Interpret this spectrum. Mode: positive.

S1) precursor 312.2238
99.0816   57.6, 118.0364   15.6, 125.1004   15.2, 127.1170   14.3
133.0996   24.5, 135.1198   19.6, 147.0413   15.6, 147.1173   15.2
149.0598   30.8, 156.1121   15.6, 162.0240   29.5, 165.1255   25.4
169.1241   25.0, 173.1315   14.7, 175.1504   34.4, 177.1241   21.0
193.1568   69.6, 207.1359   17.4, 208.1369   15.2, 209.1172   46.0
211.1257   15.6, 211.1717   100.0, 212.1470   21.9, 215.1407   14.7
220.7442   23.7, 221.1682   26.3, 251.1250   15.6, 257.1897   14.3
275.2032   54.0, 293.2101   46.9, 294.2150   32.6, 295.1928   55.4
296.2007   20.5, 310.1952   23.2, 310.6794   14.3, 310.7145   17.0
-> Tentative composition C18H31O4+. What was isolated is the M+1 isotope of that ion. (p = 0.86). Retention 3.8 min.

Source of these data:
Organism or sample type: Homo sapiens
Mass spectrometer: maXis
Preparation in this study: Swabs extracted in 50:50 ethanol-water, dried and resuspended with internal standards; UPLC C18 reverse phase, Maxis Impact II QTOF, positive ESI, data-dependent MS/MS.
Time: Week 12
Clinical group: healthy
Material: skin swab, armpit
Method: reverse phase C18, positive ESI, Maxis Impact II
Dataset: Lululemon clothes study
